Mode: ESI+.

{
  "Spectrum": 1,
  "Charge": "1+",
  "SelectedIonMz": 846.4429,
  "peaks": [[69.0339, 4, "C4H5O+"], [107.0857, 5, "C8H11+"], [119.0857, 100, "C9H11+"], [120.0890, 4], [129.0545, 3], [135.0806, 30, "C9H11O+"], [147.0653, 3], [281.1378, 5, "C15H21O5+"], [415.2120, 15, "C24H31O6+"]]
}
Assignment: Best ion formula, uncertain: C48H64NO12+. Another ion of the same compound would help confirm this. tR 232 s.

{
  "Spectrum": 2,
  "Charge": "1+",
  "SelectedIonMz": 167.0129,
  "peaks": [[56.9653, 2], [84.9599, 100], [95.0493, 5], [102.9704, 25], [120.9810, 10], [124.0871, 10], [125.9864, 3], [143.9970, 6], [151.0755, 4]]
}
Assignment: Likely calcium adduct ion: CaC5H7N2O2+. tR 234 s.

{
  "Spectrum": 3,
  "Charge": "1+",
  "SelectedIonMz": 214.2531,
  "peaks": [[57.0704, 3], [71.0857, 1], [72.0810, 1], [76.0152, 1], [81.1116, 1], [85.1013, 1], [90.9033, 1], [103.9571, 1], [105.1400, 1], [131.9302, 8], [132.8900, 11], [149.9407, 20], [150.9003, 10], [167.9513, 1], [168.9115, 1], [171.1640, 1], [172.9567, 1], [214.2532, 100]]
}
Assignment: Best ion formula, uncertain: C14H32N+. tR 234 s.

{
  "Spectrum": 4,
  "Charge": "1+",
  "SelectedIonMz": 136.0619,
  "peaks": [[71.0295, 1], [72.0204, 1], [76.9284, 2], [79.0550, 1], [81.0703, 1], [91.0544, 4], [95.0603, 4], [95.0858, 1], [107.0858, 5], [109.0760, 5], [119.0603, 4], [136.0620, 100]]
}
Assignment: Best ion formula, uncertain: C5H6N5+. tR 234 s.

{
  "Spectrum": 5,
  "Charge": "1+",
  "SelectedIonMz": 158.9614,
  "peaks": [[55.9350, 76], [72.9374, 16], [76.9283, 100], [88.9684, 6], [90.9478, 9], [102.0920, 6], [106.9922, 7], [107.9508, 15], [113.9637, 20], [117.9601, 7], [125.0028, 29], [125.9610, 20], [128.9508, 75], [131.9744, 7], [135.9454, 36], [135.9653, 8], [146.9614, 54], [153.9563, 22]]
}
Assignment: Likely inorganic or metal-containing ion. tR 234 s.

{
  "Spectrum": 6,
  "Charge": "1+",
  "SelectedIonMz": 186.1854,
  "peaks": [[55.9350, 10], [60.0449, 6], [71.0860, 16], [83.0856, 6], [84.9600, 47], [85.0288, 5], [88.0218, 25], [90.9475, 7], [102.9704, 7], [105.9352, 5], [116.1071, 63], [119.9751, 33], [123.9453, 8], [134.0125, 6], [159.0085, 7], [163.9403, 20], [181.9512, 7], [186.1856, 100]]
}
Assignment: Ion C11H24NO+, likely [M+H]+ of C11H23NO; structure open. tR 235 s.

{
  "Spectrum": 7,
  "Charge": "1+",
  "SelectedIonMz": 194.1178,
  "peaks": [[58.0657, 17, "C3H8N+"], [89.0601, 2], [95.0493, 4, "C6H7O+"], [107.0491, 3, "C7H7O+"], [135.0442, 54, "C8H7O2+"], [136.0476, 1], [167.0705, 4], [194.1178, 100, "precursor"]]
}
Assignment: Ion C11H16NO2+, likely [M]+ of C11H16NO2; structure open. tR 237 s.
Possible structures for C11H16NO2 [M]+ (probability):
  (4-carboxyphenyl)methyl-trimethylazanium, C[N+](C)(C)Cc1ccc(C(=O)O)cc1 0.57
  (3-carboxyphenyl)methyl-trimethylazanium, C[N+](C)(C)Cc1cccc(C(=O)O)c1 0.06
  something else 0.37

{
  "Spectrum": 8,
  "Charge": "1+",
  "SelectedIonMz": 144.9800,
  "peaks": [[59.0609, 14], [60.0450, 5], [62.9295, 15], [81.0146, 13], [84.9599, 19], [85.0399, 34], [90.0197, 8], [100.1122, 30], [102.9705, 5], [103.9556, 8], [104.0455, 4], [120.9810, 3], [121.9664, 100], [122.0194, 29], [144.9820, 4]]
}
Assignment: Precursor loses C2H4O2 to 84.9599. tR 238 s.

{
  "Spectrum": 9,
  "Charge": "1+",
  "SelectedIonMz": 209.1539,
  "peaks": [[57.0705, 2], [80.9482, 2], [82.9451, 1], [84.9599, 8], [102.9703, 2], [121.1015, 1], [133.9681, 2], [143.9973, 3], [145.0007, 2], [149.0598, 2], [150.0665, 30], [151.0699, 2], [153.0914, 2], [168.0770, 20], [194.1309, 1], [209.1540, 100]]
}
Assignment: Composition C13H21O2+; not identified further. This scan alone may not settle the call. tR 239 s.

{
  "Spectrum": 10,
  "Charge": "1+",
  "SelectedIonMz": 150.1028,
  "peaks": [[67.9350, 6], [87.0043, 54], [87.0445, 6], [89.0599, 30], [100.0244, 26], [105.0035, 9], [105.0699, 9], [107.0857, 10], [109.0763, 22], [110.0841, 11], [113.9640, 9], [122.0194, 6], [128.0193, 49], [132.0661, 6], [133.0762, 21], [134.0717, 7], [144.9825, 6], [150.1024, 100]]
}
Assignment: Best ion formula, uncertain: C8H12N3+. This spectrum alone may not be enough to confirm it. tR 240 s.

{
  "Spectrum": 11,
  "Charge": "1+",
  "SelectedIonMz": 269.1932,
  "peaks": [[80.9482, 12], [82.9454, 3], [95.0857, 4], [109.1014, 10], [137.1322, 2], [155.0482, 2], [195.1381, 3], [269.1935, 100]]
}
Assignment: Low-mass fragments fit 137.1322 C10H17+, 109.1014 C8H13+, 95.0857 C7H11+. tR 241 s.

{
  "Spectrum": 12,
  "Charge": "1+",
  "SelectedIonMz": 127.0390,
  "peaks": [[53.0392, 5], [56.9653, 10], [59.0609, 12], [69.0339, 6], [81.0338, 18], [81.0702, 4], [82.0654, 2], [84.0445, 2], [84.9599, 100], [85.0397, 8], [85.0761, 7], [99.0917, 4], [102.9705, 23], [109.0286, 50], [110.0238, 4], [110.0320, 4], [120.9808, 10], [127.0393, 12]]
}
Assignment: Best ion formula, uncertain: C6H7O3+. tR 242 s.

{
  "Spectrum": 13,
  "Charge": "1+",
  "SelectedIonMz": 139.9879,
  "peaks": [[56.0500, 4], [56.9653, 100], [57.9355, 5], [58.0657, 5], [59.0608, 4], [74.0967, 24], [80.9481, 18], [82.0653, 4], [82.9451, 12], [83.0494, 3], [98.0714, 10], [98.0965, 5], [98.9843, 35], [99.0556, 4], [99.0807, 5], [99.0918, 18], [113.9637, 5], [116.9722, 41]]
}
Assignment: Likely inorganic or metal-containing ion. This scan alone may not settle the call. tR 243 s.

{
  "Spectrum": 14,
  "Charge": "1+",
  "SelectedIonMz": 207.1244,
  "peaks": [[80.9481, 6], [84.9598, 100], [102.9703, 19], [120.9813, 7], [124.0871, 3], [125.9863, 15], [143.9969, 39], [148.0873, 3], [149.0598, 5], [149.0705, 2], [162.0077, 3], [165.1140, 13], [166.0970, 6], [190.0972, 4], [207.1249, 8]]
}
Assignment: Best ion formula, uncertain: C10H15N4O+. Another ion of the same compound would help confirm this. Much of the strong signal is not assigned to this ion. tR 243 s.

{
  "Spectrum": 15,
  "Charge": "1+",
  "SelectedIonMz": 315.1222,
  "peaks": [[80.9481, 13], [82.9452, 4], [105.0336, 20, "C7H5O+"], [149.0599, 100, "C9H9O2+"], [150.0634, 2]]
}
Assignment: Tentatively Diethylene glycol dibenzoate, O=C(OCCOCCOC(=O)c1ccccc1)c1ccccc1 (C18H18O5, [M+H]+). tR 243 s.
Possible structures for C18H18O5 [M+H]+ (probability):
  Diethylene glycol dibenzoate, O=C(OCCOCCOC(=O)c1ccccc1)c1ccccc1 0.51
  something else 0.49

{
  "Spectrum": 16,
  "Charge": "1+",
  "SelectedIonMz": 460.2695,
  "peaks": [[80.9483, 2], [113.0597, 12, "C6H9O2+"], [119.0855, 24, "C9H11+"], [131.0710, 6, "C6H11O3+"], [133.0648, 100, "C9H9O+"], [135.0813, 6, "C9H11O+"], [263.1279, 9, "C15H19O4+"], [281.1383, 15, "C15H21O5+"]]
}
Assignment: Best ion formula, uncertain: C26H38NO6+. tR 245 s.

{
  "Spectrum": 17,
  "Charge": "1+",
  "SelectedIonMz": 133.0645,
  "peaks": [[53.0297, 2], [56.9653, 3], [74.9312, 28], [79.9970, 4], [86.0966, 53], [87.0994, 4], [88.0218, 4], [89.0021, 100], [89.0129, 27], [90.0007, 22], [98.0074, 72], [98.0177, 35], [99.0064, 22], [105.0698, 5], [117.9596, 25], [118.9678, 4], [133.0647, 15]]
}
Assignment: Low-mass fragments fit 105.0698 C8H9+, 86.0966 C5H12N+. Often a marker: 86.0966 (leucine or isoleucine immonium); isomers are possible. tR 246 s.

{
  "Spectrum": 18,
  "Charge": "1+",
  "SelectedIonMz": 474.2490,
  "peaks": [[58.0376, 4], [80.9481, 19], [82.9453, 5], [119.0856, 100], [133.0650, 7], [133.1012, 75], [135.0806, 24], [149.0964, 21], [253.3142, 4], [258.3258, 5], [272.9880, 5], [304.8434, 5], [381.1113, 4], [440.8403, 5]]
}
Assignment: Low-mass fragments fit 133.1012 C10H13+, 119.0856 C9H11+. Ranked ion formulas (unconfirmed): C26H36NO7+ (score 0.37, explains 59%). tR 247 s.

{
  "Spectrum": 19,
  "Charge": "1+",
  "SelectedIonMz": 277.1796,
  "peaks": [[57.0704, 54, "C4H9+ (*C(C)(C)C)"], [89.0598, 2], [123.1172, 2], [147.0442, 69, "C9H7O2+ coumaroyl acylium"], [165.0549, 100, "C9H9O3+"], [166.0582, 3], [203.1061, 17, "C13H15O2+"], [221.1173, 42, "C13H17O3+ (*c1cc(C=CC(=O)O)cc(C(C)(C)C)c1O)"], [222.1219, 3], [230.8825, 2]]
}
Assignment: [M+H]+ of C17H24O3, probably 3,5-Di-tert-butyl-4-hydroxycinnamic acid, (E)-, CC(C)(C)c1cc(C=CC(=O)O)cc(C(C)(C)C)c1O. tR 247 s.
Possible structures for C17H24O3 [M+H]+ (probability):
  3,5-Di-tert-butyl-4-hydroxycinnamic acid, (E)-, CC(C)(C)c1cc(C=CC(=O)O)cc(C(C)(C)C)c1O 0.71
  6,8-ditert-butyl-2-hydroxy-2,3-dihydrochromen-4-one, CC(C)(C)c1cc2c(c(C(C)(C)C)c1)OC(O)CC2=O 0.04
  something else 0.25

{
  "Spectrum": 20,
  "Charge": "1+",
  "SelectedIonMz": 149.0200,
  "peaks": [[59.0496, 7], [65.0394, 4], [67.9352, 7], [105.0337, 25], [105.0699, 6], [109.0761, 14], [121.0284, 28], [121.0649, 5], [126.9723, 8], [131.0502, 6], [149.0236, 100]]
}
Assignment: Low-mass fragments fit 65.0394 C5H5+. tR 249 s.

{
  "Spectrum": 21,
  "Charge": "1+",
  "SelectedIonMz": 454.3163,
  "peaks": [[54.0180, 5], [56.0501, 10, "C3H6N+"], [57.0702, 4, "C4H9+"], [58.0503, 4], [80.9484, 6], [81.0702, 6, "C6H9+"], [82.9447, 6], [100.0758, 21, "C5H10NO+"], [142.1226, 100, "C8H16NO+"], [156.1387, 64, "C9H18NO+"], [174.1487, 8, "C9H20NO2+"], [195.1377, 22, "C12H19O2+"], [281.1751, 10, "C16H25O4+"], [354.2269, 42, "C19H32NO5+"], [422.6574, 6], [444.8146, 6], [454.3162, 79, "precursor"]]
}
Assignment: Ion C25H44NO6+, likely [M+H]+ of C25H43NO6; structure open. tR 249 s.

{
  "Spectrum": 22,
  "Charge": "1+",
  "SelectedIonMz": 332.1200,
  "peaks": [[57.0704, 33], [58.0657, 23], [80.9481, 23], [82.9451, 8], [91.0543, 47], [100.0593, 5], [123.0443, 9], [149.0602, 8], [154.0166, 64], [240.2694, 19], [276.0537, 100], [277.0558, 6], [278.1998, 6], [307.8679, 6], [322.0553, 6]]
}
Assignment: Low-mass fragments fit 91.0543 C7H7+, 58.0657 C3H8N+, 57.0704 C4H9+. Often a marker: 91.0543 (benzyl or tropylium); isomers are possible. tR 249 s.

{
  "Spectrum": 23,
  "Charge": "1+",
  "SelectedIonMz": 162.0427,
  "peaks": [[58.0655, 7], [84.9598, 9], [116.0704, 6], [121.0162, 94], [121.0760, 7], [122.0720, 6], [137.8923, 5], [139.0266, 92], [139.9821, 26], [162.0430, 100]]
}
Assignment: Low-mass fragments fit 58.0655 C3H8N+. tR 249 s.

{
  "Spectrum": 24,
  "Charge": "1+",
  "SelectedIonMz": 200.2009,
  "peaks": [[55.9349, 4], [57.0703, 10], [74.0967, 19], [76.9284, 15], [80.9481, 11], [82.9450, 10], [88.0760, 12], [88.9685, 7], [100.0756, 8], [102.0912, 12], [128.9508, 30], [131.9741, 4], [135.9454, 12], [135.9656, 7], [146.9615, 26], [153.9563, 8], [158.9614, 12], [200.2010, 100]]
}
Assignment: Ion C12H26NO+, likely [M+H]+ of C12H25NO; structure open. tR 249 s.

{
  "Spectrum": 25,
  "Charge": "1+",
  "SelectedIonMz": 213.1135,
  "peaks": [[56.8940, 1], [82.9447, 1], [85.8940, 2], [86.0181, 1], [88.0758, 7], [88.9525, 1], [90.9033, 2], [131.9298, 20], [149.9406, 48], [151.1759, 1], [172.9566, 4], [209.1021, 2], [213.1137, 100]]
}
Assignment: Likely inorganic or metal-containing ion. tR 250 s.

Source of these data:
Acquired on: Q Exactive
Run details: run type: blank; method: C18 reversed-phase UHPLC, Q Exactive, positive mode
Dataset: EMP 500 Metabolomics
